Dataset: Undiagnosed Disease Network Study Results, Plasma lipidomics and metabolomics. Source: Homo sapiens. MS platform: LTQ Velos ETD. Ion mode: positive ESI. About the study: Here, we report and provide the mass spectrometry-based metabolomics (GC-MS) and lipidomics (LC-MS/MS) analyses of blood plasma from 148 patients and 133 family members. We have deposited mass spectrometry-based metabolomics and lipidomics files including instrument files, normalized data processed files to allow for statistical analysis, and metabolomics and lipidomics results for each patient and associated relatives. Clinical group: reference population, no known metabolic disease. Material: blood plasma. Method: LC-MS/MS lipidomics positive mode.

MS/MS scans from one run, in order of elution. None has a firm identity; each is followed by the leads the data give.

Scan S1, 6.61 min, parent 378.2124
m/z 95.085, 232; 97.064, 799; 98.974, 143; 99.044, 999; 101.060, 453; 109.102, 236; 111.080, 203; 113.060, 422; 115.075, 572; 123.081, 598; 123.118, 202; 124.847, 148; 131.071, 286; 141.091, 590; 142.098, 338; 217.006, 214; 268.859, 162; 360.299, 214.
Ion formula probably C17H32NO8+. The call may need more than this one scan.
Peak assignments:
- 141.091 C8H13O2+
- 131.071 C6H11O3+
- 123.118 C9H15+
- 123.081 C8H11O+
- 115.075 C6H11O2+
- 113.060 C6H9O2+
- 111.080 C7H11O+
- 109.102 C8H13+
- 101.060 C5H9O2+
- 99.044 C5H7O2+
- 97.064 C6H9O+
- 95.085 C7H11+

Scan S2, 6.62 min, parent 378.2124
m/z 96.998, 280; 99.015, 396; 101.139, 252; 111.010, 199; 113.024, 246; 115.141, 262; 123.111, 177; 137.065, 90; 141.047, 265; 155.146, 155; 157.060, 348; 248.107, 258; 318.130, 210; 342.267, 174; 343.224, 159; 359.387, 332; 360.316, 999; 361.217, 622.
By mass alone: 157.060 C6H9N2O3+.

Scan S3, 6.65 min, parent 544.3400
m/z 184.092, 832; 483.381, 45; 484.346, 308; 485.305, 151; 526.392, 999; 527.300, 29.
The ion is C28H51NO7P+. This scan alone may not settle the call. Some main peaks are unassigned, so the spectrum may be mixed.

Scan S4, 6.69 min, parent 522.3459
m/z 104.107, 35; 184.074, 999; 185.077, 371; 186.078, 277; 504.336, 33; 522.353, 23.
Tentatively the lipid LPC 18:2 (C26H50NO7P, [M+H]+). What was isolated is the M+2 isotope of that ion.

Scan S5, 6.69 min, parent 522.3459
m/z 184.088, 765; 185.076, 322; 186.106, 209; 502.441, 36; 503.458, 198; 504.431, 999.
Ion formula probably C26H51NO7P+. What was isolated is the M+2 isotope of that ion.

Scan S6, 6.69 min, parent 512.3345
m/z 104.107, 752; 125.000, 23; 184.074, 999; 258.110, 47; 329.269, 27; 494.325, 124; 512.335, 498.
Tentatively the lipid LPC 16:0;O (C24H50NO8P, [M+H]+).
Peak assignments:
- 512.335 precursor
- 494.325 C24H49NO7P+
- 258.110 C8H21NO6P+
- 184.074 C5H15NO4P+
- 104.107 C5H14NO+

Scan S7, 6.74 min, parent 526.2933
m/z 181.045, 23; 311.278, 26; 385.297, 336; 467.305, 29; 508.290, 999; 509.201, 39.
Ion formula probably C30H36N7O2+. This scan alone may not settle the call.

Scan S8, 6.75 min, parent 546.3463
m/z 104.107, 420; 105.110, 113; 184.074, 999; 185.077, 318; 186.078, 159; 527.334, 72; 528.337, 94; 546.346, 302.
Ion formula probably C28H51NO7P+. What was isolated is the M+2 isotope of that ion.

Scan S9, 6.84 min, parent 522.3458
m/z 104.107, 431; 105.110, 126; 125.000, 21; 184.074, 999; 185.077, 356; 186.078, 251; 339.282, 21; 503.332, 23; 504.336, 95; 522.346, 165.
Likely the lipid LPC 18:2 (C26H50NO7P, [M+H]+). What was isolated is the M+2 isotope of that ion.

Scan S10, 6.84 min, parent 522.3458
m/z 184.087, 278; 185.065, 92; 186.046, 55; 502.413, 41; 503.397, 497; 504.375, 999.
The ion is C26H51NO7P+. What was isolated is the M+2 isotope of that ion.

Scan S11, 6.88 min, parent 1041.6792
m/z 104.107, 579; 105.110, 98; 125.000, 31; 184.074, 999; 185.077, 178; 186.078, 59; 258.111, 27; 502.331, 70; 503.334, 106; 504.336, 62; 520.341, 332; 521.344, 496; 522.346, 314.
Ion formula probably C52H101N2O14P2+. What was isolated is the M+2 isotope of that ion.

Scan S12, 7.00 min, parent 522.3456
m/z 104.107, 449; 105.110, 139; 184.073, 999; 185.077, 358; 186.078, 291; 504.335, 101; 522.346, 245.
Precursor loses H2O to 504.335. By mass alone: 104.107 C5H14NO+. Possible markers: 104.107 (choline).

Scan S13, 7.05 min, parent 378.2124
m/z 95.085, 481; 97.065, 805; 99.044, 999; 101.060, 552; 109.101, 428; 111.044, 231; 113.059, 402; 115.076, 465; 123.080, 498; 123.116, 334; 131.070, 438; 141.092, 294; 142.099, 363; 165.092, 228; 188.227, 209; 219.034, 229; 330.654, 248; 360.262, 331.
Ion formula probably C17H32NO8+. This scan alone may not settle the call.
Peak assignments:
- 165.092 C10H13O2+
- 131.070 C6H11O3+
- 123.116 C9H15+
- 123.080 C8H11O+
- 115.076 C6H11O2+
- 113.059 C6H9O2+
- 111.044 C6H7O2+
- 109.101 C8H13+
- 101.060 C5H9O2+
- 99.044 C5H7O2+
- 97.065 C6H9O+
- 95.085 C7H11+

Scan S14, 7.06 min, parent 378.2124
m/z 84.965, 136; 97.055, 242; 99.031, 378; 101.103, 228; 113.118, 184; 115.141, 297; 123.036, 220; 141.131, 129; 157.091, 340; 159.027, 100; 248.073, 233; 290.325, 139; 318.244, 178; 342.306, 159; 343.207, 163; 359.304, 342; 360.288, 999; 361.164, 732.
Ion formula probably C17H32NO8+. This scan alone may not settle the call.

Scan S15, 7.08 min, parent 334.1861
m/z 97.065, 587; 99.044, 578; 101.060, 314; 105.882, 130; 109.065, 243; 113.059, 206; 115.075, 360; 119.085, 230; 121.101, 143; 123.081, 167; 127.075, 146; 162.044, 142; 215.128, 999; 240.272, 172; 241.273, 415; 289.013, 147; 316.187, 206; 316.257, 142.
Likely formula C15H24O7 ([M+NH4]+, ion C15H28NO7+). This scan alone may not settle the call.
Peak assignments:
- 215.128 C11H19O4+
- 127.075 C7H11O2+
- 123.081 C8H11O+
- 121.101 C9H13+
- 119.085 C9H11+
- 115.075 C6H11O2+
- 113.059 C6H9O2+
- 109.065 C7H9O+
- 101.060 C5H9O2+
- 99.044 C5H7O2+
- 97.065 C6H9O+

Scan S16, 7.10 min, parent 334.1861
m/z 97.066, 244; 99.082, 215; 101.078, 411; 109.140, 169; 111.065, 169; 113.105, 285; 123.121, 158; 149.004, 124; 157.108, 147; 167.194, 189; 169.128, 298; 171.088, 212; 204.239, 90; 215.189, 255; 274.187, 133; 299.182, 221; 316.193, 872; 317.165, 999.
The ion is C15H28NO7+. This scan alone may not settle the call.

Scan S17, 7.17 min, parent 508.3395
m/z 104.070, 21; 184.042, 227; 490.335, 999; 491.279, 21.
Ion formula probably C25H51NO7P+. This scan alone may not settle the call.

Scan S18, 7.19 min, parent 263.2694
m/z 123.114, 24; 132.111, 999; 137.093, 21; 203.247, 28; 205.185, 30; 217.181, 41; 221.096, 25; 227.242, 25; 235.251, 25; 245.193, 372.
Ion formula probably C14H35N2O2+. This scan alone may not settle the call. Some main peaks are unassigned, so the spectrum may be mixed.

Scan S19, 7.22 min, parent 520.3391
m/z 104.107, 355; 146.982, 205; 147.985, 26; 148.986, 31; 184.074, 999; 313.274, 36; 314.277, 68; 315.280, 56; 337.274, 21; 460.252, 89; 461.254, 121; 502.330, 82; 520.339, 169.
Tentatively the lipid LPC 18:2 (C26H50NO7P, [M+H]+).
Peak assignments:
- 520.339 precursor
- 502.330 C26H49NO6P+
- 184.074 C5H15NO4P+
- 104.107 C5H14NO+

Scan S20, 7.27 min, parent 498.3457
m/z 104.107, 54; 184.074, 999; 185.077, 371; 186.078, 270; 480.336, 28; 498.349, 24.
Ion formula probably C24H51NO7P+. Class: Glycerophospholipids. What was isolated is the M+2 isotope of that ion.

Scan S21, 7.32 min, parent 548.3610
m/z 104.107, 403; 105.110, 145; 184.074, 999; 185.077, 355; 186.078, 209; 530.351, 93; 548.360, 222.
Tentatively the lipid LPC 20:3 (C28H52NO7P, [M+H]+). What was isolated is the M+2 isotope of that ion.

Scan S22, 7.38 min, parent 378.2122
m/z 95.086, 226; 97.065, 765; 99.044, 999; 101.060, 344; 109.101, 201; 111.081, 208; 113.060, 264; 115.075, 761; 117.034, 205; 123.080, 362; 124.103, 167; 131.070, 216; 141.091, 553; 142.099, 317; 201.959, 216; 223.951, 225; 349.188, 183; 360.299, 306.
Ion formula probably C17H32NO8+. The call may need more than this one scan.
Peak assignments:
- 141.091 C8H13O2+
- 131.070 C6H11O3+
- 123.080 C8H11O+
- 117.034 C8H5O+
- 115.075 C6H11O2+
- 113.060 C6H9O2+
- 111.081 C7H11O+
- 109.101 C8H13+
- 101.060 C5H9O2+
- 99.044 C5H7O2+
- 97.065 C6H9O+
- 95.086 C7H11+

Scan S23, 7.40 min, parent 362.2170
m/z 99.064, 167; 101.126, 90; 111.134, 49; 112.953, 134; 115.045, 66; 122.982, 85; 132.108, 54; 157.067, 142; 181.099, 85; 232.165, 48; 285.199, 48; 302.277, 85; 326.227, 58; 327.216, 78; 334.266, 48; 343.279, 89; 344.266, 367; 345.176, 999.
The ion is C17H32NO7+. This scan alone may not settle the call.

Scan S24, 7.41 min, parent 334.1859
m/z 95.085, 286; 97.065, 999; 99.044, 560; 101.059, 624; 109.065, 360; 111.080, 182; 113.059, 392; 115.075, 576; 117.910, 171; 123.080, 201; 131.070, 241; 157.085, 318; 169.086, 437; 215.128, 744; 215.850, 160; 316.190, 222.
Likely formula C15H24O7 ([M+NH4]+, ion C15H28NO7+). This scan alone may not settle the call.
Peak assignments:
- 215.128 C11H19O4+
- 169.086 C9H13O3+
- 157.085 C8H13O3+
- 131.070 C6H11O3+
- 123.080 C8H11O+
- 115.075 C6H11O2+
- 113.059 C6H9O2+
- 111.080 C7H11O+
- 109.065 C7H9O+
- 101.059 C5H9O2+
- 99.044 C5H7O2+
- 97.065 C6H9O+
- 95.085 C7H11+

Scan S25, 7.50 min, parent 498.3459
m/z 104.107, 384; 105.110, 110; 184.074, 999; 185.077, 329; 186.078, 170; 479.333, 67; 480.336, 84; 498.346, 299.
The ion is C24H51NO7P+. What was isolated is the M+2 isotope of that ion.
